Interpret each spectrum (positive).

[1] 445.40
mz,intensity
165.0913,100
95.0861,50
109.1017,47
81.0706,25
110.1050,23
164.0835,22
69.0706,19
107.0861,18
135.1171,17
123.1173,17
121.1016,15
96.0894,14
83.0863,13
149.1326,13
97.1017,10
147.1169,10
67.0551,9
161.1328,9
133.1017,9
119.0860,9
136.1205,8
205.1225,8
Small ions: 165.0913 C10H13O2+, 161.1328 C12H17+, 149.1326 C11H17+, 147.1169 C11H15+, 135.1171 C10H15+, 133.1017 C10H13+, 123.1173 C9H15+, 121.1016 C9H13+, 119.0860 C9H11+, 109.1017 C8H13+, 107.0861 C8H11+, 97.1017 C7H13+, 95.0861 C7H11+. RT 490 s.

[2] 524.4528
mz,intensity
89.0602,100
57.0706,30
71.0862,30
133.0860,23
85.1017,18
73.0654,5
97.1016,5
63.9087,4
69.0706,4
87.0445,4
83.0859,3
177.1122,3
Small ions: 133.0860 C6H13O3+, 97.1016 C7H13+, 89.0602 C4H9O2+, 85.1017 C6H13+, 73.0654 C4H9O+, 71.0862 C5H11+. Commonly read as 133.0860 (polyethylene glycol unit), 89.0602 (polyethylene glycol unit), though other structures fit. RT 490 s.

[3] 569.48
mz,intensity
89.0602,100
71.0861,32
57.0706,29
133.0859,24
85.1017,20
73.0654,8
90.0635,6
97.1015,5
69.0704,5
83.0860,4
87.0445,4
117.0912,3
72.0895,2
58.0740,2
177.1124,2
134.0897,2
[M+NH4]+ of C30H62O8; a weak lead is CCCCCCCCCCCCOCCOCCOCCOCCOCCOCCOCCOCCCC or something close to it. What was isolated is the M+1 isotope of that ion. RT 491 s.

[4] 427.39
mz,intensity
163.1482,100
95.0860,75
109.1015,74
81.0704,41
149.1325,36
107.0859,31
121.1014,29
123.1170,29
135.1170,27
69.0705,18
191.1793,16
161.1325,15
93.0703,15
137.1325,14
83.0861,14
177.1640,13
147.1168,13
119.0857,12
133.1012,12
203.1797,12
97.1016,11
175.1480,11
Small ions: 163.1482 C12H19+, 161.1325 C12H17+, 149.1325 C11H17+, 147.1168 C11H15+, 137.1325 C10H17+, 135.1170 C10H15+, 133.1012 C10H13+, 123.1170 C9H15+, 121.1014 C9H13+, 119.0857 C9H11+, 109.1015 C8H13+, 107.0859 C8H11+, 97.1016 C7H13+, 95.0860 C7H11+, 93.0703 C7H9+, 83.0861 C6H11+, 81.0704 C6H9+, 69.0705 C5H9+. RT 491 s.

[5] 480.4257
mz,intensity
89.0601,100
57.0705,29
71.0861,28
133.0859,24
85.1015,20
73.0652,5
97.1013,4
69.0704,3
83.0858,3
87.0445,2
Small ions: 133.0859 C6H13O3+, 89.0601 C4H9O2+, 85.1015 C6H13+, 73.0652 C4H9O+, 71.0861 C5H11+. Commonly read as 133.0859 (polyethylene glycol unit), 89.0601 (polyethylene glycol unit), though other structures fit. RT 491 s.

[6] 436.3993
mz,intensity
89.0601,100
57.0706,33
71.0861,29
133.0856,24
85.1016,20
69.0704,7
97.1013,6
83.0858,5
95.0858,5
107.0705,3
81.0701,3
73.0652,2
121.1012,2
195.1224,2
Small ions: 133.0856 C6H13O3+, 97.1013 C7H13+, 95.0858 C7H11+, 89.0601 C4H9O2+, 85.1016 C6H13+, 83.0858 C6H11+, 71.0861 C5H11+, 69.0704 C5H9+. Commonly read as 133.0856 (polyethylene glycol unit), 89.0601 (polyethylene glycol unit), though other structures fit. RT 492 s.

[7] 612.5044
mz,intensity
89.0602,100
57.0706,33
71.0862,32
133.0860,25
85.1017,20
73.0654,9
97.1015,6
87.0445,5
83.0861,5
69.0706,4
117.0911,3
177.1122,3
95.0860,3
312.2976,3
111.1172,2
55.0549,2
Small ions: 133.0860 C6H13O3+, 97.1015 C7H13+, 89.0602 C4H9O2+, 87.0445 C4H7O2+, 85.1017 C6H13+, 73.0654 C4H9O+, 71.0862 C5H11+. Commonly read as 133.0860 (polyethylene glycol unit), 89.0602 (polyethylene glycol unit), though other structures fit. RT 493 s.

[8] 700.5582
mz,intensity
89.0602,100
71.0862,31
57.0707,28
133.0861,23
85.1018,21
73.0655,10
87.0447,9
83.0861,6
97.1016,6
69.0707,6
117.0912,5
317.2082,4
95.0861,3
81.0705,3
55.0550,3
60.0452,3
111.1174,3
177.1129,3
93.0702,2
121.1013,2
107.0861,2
Small ions: 133.0861 C6H13O3+, 97.1016 C7H13+, 89.0602 C4H9O2+, 87.0447 C4H7O2+, 85.1018 C6H13+, 83.0861 C6H11+, 73.0655 C4H9O+. Commonly read as 133.0861 (polyethylene glycol unit), 89.0602 (polyethylene glycol unit), though other structures fit. RT 493 s.

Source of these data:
Sample origin: Euphorbiaceae
MS platform: Q-Exactive Plus
Preparation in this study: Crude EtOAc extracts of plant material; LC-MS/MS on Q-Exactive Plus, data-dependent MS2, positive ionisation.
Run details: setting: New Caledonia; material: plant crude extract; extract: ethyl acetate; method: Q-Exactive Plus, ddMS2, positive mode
Title: New Caledonian Euphorbiaceae part2
MassIVE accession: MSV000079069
